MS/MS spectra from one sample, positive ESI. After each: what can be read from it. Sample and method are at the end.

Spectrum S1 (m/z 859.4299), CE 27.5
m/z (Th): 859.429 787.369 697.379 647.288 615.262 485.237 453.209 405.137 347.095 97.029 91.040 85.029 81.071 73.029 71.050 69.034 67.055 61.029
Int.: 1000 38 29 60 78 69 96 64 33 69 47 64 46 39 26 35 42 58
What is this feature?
Mass differences fit C6H10O5 to 697.379. C40H68NaO18+; most likely C40H68O18 as [M+Na]+. No structure assigned. Estimated probability 0.76.

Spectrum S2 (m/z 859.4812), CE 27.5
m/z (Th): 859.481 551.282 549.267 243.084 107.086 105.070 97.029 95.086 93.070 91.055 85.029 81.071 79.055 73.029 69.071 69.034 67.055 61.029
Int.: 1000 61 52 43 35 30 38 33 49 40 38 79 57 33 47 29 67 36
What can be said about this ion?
Fragment formulas: 551.282 C27H44NaO10+, 81.071 C6H9+, 67.055 C5H7+. Best ion formula, uncertain: C45H72NaO14+. Estimated probability 0.65.

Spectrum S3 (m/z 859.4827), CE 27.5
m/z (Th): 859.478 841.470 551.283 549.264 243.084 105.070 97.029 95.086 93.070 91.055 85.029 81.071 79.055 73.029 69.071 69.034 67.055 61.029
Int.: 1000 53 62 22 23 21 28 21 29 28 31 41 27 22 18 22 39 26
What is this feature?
Best ion formula, uncertain: C45H72NaO14+. Estimated probability 0.65.

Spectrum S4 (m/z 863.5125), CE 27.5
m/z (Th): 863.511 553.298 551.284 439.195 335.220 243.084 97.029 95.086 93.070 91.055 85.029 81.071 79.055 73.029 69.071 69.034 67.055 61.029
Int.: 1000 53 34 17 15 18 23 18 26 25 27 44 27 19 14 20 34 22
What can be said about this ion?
By mass alone: 97.029 C5H5O2+, 95.086 C7H11+, 93.070 C7H9+, 91.055 C7H7+.

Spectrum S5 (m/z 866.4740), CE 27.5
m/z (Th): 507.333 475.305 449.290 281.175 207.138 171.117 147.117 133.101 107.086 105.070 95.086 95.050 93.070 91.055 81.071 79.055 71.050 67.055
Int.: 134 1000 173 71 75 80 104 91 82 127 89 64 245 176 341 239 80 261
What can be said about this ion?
By mass alone: 171.117 C13H15+, 147.117 C11H15+, 133.101 C10H13+, 107.086 C8H11+, 105.070 C8H9+, 95.086 C7H11+, 93.070 C7H9+, 91.055 C7H7+.

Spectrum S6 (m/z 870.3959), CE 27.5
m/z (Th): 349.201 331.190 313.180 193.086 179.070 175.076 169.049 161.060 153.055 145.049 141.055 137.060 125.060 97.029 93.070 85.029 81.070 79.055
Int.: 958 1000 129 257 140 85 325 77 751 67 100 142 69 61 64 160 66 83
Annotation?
Peaks explained: 349.201 C20H29O5+, 331.190 C20H27O4+, 169.049 C8H9O4+, 153.055 C8H9O3+. Best ion formula, uncertain: C38H64NO21+. Estimated probability 0.53.

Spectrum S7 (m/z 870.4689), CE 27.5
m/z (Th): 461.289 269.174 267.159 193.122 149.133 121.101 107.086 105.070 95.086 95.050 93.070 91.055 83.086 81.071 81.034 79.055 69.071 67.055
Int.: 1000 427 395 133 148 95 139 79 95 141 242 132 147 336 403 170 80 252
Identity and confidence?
C40H72NO19+; most likely C40H68O19 as [M+NH4]+. No structure assigned. Estimated probability 0.75.

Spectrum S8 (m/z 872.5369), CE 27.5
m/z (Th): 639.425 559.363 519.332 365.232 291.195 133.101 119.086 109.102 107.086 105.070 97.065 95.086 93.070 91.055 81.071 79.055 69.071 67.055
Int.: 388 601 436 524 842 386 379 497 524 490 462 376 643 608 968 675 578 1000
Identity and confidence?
By mass alone: 133.101 C10H13+, 119.086 C9H11+, 109.102 C8H13+, 107.086 C8H11+, 105.070 C8H9+, 97.065 C6H9O+, 93.070 C7H9+.

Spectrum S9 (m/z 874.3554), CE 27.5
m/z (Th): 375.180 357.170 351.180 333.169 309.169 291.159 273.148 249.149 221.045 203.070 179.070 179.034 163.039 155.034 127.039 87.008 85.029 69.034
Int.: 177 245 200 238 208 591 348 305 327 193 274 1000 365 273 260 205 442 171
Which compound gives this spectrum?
By mass alone: 155.034 C7H7O4+, 127.039 C6H7O3+.

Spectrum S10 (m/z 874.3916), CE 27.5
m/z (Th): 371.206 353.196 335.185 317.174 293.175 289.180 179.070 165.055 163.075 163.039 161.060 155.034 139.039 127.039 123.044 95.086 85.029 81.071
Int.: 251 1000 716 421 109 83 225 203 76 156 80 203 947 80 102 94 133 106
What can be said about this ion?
By mass alone: 155.034 C7H7O4+, 139.039 C7H7O3+, 127.039 C6H7O3+, 123.044 C7H7O2+, 95.086 C7H11+.

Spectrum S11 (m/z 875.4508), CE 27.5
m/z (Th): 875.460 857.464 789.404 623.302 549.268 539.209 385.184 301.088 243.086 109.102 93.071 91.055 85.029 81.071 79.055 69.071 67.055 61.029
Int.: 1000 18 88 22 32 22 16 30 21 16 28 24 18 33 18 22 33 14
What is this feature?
Unassigned.

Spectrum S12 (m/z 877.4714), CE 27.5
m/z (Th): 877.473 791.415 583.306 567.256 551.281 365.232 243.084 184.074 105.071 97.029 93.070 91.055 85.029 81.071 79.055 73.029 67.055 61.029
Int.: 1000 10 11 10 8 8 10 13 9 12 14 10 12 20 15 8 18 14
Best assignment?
By mass alone: 97.029 C5H5O2+, 93.070 C7H9+, 91.055 C7H7+.

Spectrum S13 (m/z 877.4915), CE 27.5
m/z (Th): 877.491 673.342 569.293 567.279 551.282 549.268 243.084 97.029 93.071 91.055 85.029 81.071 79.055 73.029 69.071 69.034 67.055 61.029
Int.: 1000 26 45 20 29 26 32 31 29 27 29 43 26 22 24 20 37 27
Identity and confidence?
By mass alone: 97.029 C5H5O2+, 91.055 C7H7+, 85.029 C4H5O2+.

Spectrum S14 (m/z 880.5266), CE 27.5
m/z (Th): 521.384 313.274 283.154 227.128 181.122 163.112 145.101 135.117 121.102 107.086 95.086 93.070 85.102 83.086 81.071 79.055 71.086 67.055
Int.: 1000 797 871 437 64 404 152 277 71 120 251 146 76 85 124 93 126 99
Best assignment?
Assigned ions: 521.384 C31H53O6+, 313.274 C19H37O3+, 283.154 C15H23O5+. C43H78NO17+; most likely C43H74O17 as [M+NH4]+. No structure assigned. Estimated probability 0.76.

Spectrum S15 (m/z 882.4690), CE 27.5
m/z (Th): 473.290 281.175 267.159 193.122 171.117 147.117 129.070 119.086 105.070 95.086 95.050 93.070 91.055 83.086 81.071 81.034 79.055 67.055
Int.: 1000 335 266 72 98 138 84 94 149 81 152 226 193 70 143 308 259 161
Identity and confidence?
By mass alone: 171.117 C13H15+, 147.117 C11H15+, 129.070 C10H9+, 119.086 C9H11+, 105.070 C8H9+, 95.050 C6H7O+, 93.070 C7H9+, 91.055 C7H7+.

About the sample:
Species named by the depositors: Ardisia japonica
Acquired on: Q Exactive
Project: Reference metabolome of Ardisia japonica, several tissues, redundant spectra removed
